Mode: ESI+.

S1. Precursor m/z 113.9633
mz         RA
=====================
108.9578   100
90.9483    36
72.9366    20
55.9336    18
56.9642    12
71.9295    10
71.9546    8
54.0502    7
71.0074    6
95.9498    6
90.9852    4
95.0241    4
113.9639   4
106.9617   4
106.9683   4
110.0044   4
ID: Likely inorganic or metal-containing ion. Retention time: 5.6 min.

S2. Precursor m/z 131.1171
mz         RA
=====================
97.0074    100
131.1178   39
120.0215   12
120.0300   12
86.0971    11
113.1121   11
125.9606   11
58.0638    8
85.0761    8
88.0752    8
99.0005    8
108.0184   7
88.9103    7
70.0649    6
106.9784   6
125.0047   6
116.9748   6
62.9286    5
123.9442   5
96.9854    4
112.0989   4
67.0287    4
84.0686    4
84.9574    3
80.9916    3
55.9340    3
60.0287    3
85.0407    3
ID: Tentative composition C6H15N2O+. This scan alone may not settle the call. Some main peaks are unassigned, so the spectrum may be mixed. Retention time: 5.4 min.

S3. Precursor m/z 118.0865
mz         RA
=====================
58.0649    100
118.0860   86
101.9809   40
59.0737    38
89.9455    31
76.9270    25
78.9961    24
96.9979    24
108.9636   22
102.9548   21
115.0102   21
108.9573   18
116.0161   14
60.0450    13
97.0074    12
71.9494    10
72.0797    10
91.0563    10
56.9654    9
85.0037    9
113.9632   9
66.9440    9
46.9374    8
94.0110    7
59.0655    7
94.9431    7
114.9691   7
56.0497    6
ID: Tentative composition C5H12NO2+. Some main peaks are unassigned, so the spectrum may be mixed. Retention time: 5.5 min.

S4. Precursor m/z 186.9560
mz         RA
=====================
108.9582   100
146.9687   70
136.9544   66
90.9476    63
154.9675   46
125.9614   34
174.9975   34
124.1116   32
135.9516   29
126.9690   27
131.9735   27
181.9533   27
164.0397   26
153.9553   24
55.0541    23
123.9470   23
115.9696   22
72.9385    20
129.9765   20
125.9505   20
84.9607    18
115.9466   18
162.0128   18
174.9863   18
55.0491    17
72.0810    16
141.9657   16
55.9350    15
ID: Likely inorganic or metal-containing ion. Retention time: 5.5 min.

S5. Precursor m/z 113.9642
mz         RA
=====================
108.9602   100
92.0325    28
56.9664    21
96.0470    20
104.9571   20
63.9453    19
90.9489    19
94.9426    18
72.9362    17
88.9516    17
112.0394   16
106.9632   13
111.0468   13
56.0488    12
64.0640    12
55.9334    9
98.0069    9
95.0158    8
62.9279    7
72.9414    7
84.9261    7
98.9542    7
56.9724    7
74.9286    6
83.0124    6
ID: Likely inorganic or metal-containing ion. Retention time: 5.6 min.

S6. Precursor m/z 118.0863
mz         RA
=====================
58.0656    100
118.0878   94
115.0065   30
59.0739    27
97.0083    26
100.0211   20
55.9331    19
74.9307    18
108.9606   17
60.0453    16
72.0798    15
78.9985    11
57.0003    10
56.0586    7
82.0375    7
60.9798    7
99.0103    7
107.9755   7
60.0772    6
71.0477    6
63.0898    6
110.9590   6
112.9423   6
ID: Precursor loses C2H4O2 to 58.0656. Small ions: 60.0453 C2H6NO+, 58.0656 C3H8N+. Retention time: 5.5 min.

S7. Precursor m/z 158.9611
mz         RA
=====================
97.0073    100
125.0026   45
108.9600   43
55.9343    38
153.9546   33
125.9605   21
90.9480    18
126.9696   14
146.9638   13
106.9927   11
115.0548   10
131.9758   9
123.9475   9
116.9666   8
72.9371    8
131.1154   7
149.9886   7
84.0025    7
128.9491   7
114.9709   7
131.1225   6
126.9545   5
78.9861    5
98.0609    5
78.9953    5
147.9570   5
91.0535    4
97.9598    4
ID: Likely inorganic or metal-containing ion. Retention time: 5.5 min.

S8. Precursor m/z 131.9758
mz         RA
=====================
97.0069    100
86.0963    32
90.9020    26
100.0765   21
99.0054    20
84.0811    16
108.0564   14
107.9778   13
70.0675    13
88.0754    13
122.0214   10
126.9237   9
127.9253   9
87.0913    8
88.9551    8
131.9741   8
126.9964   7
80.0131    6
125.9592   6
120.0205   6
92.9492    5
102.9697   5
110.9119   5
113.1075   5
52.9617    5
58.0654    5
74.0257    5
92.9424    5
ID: Tentative composition C3ClFN3+. Some main peaks are unassigned, so the spectrum may be mixed. Retention time: 5.5 min.

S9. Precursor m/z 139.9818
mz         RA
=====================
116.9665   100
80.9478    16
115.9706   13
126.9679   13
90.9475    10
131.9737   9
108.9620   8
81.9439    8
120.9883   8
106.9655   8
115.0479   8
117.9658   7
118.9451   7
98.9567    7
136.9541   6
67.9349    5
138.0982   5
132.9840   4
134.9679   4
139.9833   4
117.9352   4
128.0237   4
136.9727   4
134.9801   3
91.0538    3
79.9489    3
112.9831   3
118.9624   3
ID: Likely inorganic or metal-containing ion. Retention time: 5.4 min.

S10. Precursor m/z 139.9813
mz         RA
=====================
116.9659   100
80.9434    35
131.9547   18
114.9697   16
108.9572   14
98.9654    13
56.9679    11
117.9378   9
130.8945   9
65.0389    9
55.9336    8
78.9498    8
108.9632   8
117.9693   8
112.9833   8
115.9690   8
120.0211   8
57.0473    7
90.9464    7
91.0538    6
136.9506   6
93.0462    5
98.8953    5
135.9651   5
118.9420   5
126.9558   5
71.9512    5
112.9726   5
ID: Likely inorganic or metal-containing ion. Retention time: 5.6 min.

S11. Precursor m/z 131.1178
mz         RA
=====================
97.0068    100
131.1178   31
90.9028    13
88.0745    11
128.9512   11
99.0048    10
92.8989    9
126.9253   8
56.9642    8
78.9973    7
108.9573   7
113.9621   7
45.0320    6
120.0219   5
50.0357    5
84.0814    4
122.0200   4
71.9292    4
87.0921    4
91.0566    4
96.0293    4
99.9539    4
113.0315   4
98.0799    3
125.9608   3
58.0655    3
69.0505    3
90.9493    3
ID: Tentative composition C6H15N2O+. Some main peaks are unassigned, so the spectrum may be mixed. Retention time: 5.6 min.

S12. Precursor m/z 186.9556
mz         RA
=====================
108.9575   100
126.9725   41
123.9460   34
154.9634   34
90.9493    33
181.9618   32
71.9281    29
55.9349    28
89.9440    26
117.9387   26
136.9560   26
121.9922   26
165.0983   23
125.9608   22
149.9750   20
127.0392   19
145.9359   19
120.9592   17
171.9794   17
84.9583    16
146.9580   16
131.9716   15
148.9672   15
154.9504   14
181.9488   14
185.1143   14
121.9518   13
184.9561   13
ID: Likely inorganic or metal-containing ion. Retention time: 5.5 min.

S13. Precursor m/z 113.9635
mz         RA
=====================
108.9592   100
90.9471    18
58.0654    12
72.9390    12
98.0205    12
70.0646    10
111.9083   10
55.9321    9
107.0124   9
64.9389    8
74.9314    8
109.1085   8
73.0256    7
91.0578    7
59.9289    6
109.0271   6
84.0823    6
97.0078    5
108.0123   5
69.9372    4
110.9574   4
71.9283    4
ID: Likely inorganic or metal-containing ion. This scan alone may not settle the call. Retention time: 5.5 min.

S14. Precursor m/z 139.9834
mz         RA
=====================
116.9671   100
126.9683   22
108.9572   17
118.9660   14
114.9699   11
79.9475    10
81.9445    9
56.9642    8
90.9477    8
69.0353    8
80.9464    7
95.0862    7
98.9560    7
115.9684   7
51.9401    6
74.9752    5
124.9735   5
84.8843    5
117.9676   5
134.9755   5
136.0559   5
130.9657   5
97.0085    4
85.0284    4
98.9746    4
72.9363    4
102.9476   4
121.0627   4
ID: Likely inorganic or metal-containing ion. Retention time: 5.6 min.

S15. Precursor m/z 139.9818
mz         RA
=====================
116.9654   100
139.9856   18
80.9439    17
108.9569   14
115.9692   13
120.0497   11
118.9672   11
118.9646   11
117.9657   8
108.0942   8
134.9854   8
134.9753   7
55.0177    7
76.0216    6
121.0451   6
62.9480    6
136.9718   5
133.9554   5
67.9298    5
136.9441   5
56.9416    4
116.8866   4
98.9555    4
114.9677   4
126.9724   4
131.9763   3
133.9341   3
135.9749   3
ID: Likely inorganic or metal-containing ion. Retention time: 5.4 min.

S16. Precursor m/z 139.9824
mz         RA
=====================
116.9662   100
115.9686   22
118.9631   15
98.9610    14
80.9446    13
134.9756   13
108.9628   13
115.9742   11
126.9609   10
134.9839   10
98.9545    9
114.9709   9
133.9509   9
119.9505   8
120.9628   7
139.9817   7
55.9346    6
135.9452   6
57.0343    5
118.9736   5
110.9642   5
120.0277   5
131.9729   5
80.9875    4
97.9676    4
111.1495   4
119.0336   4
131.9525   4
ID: Likely inorganic or metal-containing ion. Retention time: 5.6 min.

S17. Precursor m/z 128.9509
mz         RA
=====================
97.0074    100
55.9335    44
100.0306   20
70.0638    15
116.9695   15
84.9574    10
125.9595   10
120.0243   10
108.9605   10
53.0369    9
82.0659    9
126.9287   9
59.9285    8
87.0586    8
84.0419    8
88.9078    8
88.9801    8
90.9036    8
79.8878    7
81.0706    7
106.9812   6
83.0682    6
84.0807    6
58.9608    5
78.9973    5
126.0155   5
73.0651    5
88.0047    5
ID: Not annotated. Retention time: 5.6 min.

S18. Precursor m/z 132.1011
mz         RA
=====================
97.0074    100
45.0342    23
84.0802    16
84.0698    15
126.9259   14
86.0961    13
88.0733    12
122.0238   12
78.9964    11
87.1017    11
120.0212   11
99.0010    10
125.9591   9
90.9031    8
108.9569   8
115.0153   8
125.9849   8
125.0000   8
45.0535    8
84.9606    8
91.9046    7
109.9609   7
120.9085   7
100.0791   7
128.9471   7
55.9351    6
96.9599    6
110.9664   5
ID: Tentative composition C6H14NO2+. This scan alone may not settle the call. Some main peaks are unassigned, so the spectrum may be mixed. Retention time: 5.6 min.

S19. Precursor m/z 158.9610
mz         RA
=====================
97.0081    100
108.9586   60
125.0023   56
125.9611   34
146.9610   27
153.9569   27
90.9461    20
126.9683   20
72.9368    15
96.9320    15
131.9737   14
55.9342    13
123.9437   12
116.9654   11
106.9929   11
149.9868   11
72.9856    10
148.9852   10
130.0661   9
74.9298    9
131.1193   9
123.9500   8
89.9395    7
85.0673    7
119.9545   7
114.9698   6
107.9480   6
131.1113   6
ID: Likely inorganic or metal-containing ion. Retention time: 5.4 min.

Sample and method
Organism or sample type: Dictyotales
Mass spectrometer: UHPLC-ESI-MS qTof
Preparation in this study: Algal samples extracted, analysed by UHPLC-ESI-qTOF MS/MS.
Study design: Metabolomic profiles of a worldwide collection of brown algae of the order Dictyotales were acquired to link chemistry to phylogeny and environment. Runs are individual algal specimens plus methanol blanks.
Dataset: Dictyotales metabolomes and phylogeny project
